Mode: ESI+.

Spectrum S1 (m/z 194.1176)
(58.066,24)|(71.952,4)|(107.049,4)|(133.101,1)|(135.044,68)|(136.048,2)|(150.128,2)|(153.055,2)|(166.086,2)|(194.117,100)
Tentatively (4-carboxyphenyl)methyl-trimethylazanium, C[N+](C)(C)Cc1ccc(C(=O)O)cc1 or a related isomer (C11H16NO2, [M]+). Retention time: 128 s.
Assigned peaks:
- 58.066 = C3H8N+
- 107.049 = C7H7O+
- 135.044 = C8H7O2+
- 194.117 = precursor
Possible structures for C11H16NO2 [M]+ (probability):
- (4-carboxyphenyl)methyl-trimethylazanium, C[N+](C)(C)Cc1ccc(C(=O)O)cc1 (0.49)
- (3-carboxyphenyl)methyl-trimethylazanium, C[N+](C)(C)Cc1cccc(C(=O)O)c1 (0.06)
- not listed (0.45)

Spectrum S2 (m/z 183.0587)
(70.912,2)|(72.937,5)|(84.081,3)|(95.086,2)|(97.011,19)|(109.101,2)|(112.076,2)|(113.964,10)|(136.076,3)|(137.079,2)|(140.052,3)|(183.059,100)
Likely formula C8H10N2OS ([M+H]+, ion C8H11N2OS+). Retention time: 131 s.
Assigned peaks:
- 84.081 = C5H10N+
- 95.086 = C7H11+
- 97.011 = C5H5S+
- 112.076 = C6H10NO+
- 136.076 = C8H10NO+
- 140.052 = C7H10NS+
- 183.059 = precursor
Possible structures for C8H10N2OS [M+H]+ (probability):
- Tenilsetam, OC1=NCCNC1c1cccs1 (0.49)
- not listed (0.51)

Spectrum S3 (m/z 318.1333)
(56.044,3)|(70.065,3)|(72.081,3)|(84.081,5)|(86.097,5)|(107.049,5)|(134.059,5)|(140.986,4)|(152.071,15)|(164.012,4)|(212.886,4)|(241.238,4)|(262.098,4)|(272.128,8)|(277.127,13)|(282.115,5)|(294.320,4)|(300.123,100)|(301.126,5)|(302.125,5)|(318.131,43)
Likely formula C17H19NO5 ([M+H]+, ion C17H20NO5+). Retention time: 131 s.
Assigned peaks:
- 84.081 = C5H10N+
- 86.097 = C5H12N+
- 107.049 = C7H7O+
- 134.059 = C8H8NO+
- 152.071 = C8H10NO2+
- 272.128 = C16H18NO3+
- 300.123 = C17H18NO4+
- 318.131 = precursor

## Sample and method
Source: Mus musculus
MS platform: Q Exactive
Preparation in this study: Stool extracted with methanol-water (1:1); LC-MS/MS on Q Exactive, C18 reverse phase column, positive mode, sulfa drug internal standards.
Sleep: ad libitum
Time: pre sleep deprivation
Material: stool
Latitude and longitude as deposited: 42.06 N, 87.67 W
Extract: methanol-water (1:1)
Method: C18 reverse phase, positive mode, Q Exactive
Strain: C57BL/6N
Treatment: MV
Dataset: ONR Primary - Stool
